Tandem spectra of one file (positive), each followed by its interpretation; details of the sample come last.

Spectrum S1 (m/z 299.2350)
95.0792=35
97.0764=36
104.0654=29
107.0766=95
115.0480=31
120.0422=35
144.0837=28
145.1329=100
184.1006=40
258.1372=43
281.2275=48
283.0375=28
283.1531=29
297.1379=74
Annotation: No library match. No confident formula. Small ions: 97.0764 C5H9N2+. Retention 845 s.

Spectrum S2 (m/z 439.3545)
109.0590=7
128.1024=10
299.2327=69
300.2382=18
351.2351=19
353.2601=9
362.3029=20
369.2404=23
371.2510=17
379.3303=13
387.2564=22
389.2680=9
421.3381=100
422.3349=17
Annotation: Ion formula probably C25H47N2O4+. Retention 847 s.

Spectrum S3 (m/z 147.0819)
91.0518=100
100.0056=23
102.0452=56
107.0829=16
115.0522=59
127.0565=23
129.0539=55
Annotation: C10H11O+; most likely C10H10O as [M+H]+. No structure assigned. Much of the strong signal is not assigned to this ion. Retention 857 s.

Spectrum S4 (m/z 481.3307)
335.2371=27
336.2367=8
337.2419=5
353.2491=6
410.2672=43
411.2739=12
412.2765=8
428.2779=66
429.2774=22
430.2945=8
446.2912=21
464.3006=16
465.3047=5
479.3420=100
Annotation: C26H45N2O6+; most likely C26H41NO6 as [M+NH4]+. No structure assigned. Likely class: Steroids and steroid derivatives. Estimated probability 0.87. Retention 851 s.
Peaks:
- 464.3006 C26H42NO6+ (NH3 lost)
- 446.2912 C26H40NO5+ (H2O + NH3 lost)
- 429.2774 C25H37N2O4+ (CH8O2 lost)
- 428.2779 C26H38NO4+ (2 H2O + NH3 lost)
- 411.2739 C23H39O6+ (C3H6N2 lost)
- 353.2491 C24H33O2+
- 336.2367 C16H34NO6+
- 335.2371 C24H31O+
Chance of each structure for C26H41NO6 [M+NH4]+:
- 7-oxo-glycodeoxycholate, CC(CCC(=O)NCC(=O)O)C1CCC2C3C(=O)CC4CC(O)CCC4(C)C3CC(O)C12C, p=0.24
- none of these, p=0.76

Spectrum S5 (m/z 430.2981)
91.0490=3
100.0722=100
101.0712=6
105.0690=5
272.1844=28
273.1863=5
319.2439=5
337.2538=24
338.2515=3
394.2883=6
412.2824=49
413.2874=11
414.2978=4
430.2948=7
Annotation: Ion formula C26H40NO4+; adduct and structure open. Retention 861 s.

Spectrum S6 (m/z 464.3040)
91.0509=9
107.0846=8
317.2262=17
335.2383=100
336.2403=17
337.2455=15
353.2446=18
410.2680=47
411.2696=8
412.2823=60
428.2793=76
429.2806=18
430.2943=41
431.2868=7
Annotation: C26H42NO6+; most likely C26H41NO6 as [M+H]+. No structure assigned. Likely class: Steroids and steroid derivatives. Estimated probability 0.88. Retention 851 s.
Peaks:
- 428.2793 C26H38NO4+ (2 H2O lost)
- 412.2823 C23H40O6+•
- 410.2680 C26H36NO3+ (3 H2O lost)
- 335.2383 C24H31O+
- 317.2262 C24H29+
- 107.0846 C8H11+
Chance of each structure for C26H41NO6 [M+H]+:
- 7-oxo-glycodeoxycholate, CC(CCC(=O)NCC(=O)O)C1CCC2C3C(=O)CC4CC(O)CCC4(C)C3CC(O)C12C, p=0.13
- none of these, p=0.87

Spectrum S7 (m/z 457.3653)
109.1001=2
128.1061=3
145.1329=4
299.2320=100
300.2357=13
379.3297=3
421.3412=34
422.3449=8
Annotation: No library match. Candidate ion formulas, none certain: C25H49N2O5+, score 0.36. Precursor loses 2 H2O to 421.3412. Retention 850 s.

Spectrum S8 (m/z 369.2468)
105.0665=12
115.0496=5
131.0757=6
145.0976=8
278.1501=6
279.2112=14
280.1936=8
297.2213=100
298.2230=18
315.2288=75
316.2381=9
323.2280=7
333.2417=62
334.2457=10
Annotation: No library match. No confident formula. Small ions: 115.0496 C4H7N2O2+. Retention 844 s.

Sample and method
Organism or sample type: Streptomyces
Mass spectrometer: GCT
Run details: material: bacterial culture isolated from marine sponge; setting: marine sponge-associated
Project: Streptomyces from around Sabang island
